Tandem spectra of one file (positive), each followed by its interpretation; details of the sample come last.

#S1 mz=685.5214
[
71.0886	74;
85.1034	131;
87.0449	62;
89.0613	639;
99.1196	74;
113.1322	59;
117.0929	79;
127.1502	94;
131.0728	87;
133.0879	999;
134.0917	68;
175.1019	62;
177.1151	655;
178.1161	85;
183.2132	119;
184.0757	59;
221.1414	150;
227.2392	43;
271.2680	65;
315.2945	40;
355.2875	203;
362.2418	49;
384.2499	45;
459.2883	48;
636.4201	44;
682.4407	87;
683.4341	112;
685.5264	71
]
Fragments with one fitting formula: 113.1322 C8H17+, 89.0613 C4H9O2+, 87.0449 C4H7O2+. Commonly read as 89.0613 (polyethylene glycol unit), though other structures fit. Formula: undetermined. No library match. RT = 7.3 min

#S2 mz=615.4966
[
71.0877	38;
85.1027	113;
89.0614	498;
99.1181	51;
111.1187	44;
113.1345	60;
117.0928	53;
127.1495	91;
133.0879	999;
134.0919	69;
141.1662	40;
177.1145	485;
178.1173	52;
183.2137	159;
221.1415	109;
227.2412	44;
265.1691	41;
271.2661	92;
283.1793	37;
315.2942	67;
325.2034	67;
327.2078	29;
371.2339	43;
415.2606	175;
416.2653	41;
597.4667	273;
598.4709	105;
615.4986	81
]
Ion formula probably C37H68NaO5+. This spectrum alone may not be enough to confirm it. Some main peaks are unassigned, so the spectrum may be mixed. RT = 7.4 min

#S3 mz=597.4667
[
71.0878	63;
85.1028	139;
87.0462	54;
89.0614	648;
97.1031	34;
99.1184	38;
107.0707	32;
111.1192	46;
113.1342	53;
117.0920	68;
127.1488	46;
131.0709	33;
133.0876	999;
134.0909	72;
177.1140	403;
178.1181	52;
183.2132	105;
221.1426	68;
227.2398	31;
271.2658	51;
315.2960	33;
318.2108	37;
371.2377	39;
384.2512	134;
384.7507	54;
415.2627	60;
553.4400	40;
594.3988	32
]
Fragments with one fitting formula: 89.0614 C4H9O2+, 85.1028 C6H13+. Commonly read as 89.0614 (polyethylene glycol unit), though other structures fit. Formula: undetermined. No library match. RT = 7.5 min

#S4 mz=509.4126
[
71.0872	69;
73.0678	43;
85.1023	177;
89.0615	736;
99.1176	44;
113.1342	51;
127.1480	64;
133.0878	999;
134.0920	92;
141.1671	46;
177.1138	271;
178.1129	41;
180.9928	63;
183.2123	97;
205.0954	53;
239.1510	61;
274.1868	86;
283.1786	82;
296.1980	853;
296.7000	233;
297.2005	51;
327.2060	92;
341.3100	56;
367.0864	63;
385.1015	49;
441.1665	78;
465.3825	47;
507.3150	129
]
Fragments with one fitting formula: 127.1480 C9H19+, 85.1023 C6H13+, 71.0872 C5H11+. Formula: undetermined. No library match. RT = 7.5 min

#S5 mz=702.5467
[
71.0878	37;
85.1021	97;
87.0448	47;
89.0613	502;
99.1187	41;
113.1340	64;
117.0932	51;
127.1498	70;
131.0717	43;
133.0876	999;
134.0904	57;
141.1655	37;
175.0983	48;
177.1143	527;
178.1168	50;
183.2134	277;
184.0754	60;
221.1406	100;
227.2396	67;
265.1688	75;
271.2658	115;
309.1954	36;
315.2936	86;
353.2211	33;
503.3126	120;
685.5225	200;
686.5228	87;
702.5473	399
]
Mass differences fit NH3 to 685.5225. Main product ions: 271.2658 C17H35O2+, 89.0613 C4H9O2+. Ion formula probably C35H76NO12+. RT = 7.5 min

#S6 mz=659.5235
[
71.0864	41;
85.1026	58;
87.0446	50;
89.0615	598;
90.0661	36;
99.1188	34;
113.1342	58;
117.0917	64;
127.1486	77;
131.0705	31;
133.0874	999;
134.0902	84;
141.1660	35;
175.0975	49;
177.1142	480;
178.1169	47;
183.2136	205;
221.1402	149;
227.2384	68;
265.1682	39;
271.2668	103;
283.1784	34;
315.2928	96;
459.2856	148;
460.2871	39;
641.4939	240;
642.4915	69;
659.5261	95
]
Fragments with one fitting formula: 127.1486 C9H19+, 87.0446 C4H7O2+, 85.1026 C6H13+. Formula: undetermined. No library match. RT = 7.6 min

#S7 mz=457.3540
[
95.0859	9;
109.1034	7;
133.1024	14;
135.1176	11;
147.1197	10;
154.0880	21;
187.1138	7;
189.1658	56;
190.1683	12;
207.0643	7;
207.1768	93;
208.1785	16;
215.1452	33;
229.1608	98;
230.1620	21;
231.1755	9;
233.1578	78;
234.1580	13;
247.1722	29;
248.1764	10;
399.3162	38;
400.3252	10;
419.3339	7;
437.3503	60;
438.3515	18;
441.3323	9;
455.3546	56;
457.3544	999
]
Ion formula probably C24H50NaO6+. This ion alone may not settle the call. RT = 7.6 min

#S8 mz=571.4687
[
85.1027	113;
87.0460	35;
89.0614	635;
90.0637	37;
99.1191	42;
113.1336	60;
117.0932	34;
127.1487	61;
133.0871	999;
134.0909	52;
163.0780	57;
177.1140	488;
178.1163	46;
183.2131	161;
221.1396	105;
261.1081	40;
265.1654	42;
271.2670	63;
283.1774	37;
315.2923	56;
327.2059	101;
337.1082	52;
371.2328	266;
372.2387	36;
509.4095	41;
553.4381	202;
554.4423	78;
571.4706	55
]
Fragments with one fitting formula: 127.1487 C9H19+, 113.1336 C8H17+, 89.0614 C4H9O2+, 85.1027 C6H13+. Commonly read as 89.0614 (polyethylene glycol unit), though other structures fit. Formula: undetermined. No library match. RT = 7.6 min

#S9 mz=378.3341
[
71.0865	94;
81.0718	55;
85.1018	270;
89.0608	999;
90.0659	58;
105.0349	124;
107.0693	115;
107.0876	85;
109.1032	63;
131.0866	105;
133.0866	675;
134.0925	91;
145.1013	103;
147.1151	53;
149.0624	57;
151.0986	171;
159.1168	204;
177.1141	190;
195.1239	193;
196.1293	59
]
Likely formula C22H45NO2 ([M+Na]+, ion C22H45NNaO2+). This ion alone may not settle the call. RT = 7.7 min

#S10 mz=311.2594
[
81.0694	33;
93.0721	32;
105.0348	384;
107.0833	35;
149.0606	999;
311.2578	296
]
Ranked ion formulas (unconfirmed): C19H35O3+ (83% of fragment height). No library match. RT = 7.7 min

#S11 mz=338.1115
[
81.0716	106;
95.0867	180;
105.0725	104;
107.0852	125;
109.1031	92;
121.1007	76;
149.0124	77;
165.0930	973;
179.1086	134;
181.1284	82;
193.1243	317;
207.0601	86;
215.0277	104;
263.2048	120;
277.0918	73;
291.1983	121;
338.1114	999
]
Fragments with one fitting formula: 95.0867 C7H11+, 81.0716 C6H9+. Formula: undetermined. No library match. RT = 7.7 min

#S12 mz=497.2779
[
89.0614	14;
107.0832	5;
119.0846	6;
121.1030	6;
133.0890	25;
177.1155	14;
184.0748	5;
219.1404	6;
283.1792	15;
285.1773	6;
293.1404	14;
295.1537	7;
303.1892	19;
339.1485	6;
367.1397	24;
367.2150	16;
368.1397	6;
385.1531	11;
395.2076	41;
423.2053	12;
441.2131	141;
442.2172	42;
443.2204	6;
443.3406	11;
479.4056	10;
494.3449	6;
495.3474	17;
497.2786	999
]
Mass differences fit C4H8 to 441.2131. Fragments with one fitting formula: 89.0614 C4H9O2+. Formula: undetermined. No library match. RT = 7.7 min

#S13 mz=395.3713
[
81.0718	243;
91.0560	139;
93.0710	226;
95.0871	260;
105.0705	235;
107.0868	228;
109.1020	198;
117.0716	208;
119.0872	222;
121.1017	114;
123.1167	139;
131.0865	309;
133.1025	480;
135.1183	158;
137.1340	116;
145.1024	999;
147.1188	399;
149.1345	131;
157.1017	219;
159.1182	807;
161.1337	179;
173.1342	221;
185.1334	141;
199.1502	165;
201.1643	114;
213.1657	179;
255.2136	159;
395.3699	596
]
Peaks explained: 159.1182 C12H15+, 145.1024 C11H13+, 133.1025 C10H13+. Likely formula C29H50O2 ([M+H-2H2O]+, ion C29H47+). Likely class: Steroids and steroid derivatives. RT = 7.8 min

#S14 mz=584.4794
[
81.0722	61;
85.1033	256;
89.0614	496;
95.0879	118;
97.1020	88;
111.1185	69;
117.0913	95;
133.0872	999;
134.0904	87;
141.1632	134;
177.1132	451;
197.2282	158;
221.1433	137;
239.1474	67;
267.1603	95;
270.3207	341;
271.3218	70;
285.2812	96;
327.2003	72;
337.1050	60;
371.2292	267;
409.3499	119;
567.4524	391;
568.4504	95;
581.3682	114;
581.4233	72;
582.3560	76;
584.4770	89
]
Mass differences fit NH3 to 567.4524. [M+NH4]+ of C30H62O9; a weak lead is CCCCCCCCCCCCCCOCCOCCOCCOCCOCCOCCOCCOCCO or something close to it. A better scan would help confirm this. RT = 7.9 min.
Chance of each structure for C30H62O9 [M+NH4]+: CCCCCCCCCCCCCCOCCOCCOCCOCCOCCOCCOCCOCCO, p=0.53; something else, p=0.47

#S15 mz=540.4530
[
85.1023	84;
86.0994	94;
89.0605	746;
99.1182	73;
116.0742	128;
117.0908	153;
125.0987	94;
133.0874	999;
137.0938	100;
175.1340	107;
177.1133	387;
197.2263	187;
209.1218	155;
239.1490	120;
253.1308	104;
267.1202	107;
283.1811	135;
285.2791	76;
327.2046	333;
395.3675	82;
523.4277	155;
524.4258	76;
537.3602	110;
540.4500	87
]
Mass differences fit NH3 to 523.4277. [M+NH4]+ of C28H58O8; a weak lead is CCCCCCCCCCCCCCOCCOCCOCCOCCOCCOCCOCCO or something close to it. A better scan would help confirm this. RT = 7.9 min.
Chance of each structure for C28H58O8 [M+NH4]+: CCCCCCCCCCCCCCOCCOCCOCCOCCOCCOCCOCCO, p=0.59; something else, p=0.41

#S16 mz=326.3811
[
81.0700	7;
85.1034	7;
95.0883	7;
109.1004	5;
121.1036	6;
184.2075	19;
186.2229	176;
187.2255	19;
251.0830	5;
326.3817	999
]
Ranked ion formulas (unconfirmed): C22H48N+ (61% of fragment height). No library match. RT = 7.9 min

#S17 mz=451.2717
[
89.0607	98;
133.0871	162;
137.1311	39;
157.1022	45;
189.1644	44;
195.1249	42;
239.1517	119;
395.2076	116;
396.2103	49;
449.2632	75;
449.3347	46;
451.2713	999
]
Mass differences fit C4H8 to 395.2076. Ion formula probably C23H40NaO7+. This ion alone may not settle the call. RT = 7.9 min

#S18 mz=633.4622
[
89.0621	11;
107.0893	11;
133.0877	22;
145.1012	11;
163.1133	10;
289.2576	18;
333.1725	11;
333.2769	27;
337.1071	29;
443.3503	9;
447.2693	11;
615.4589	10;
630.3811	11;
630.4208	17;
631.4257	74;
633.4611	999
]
Ion formula probably C32H66NaO10+. This ion alone may not settle the call. RT = 8.0 min

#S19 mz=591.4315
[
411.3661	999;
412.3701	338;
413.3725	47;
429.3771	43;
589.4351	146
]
Mass differences fit C6H12O6 to 411.3661. Likely formula C35H58O7 ([M+H]+, ion C35H59O7+). A better scan would help confirm this. RT = 8.0 min.
Chance of each structure for C35H58O7 [M+H]+: CCC(CCC(C)C1CCC2C3C(=O)C=C4CC(OC5OC(CO)C(O)C(O)C5O)CCC4(C)C3CCC12C)C(C)C, p=0.38; something else, p=0.62

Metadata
Source: Homo sapiens
MS platform: maXis
Preparation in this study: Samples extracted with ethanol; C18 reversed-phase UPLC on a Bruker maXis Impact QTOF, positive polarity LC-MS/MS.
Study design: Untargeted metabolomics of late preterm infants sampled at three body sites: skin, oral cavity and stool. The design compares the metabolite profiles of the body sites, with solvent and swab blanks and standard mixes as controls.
Run details: material: feces; clinical group: healthy late preterm infant; method: C18 RP-UPLC maXis Impact positive mode
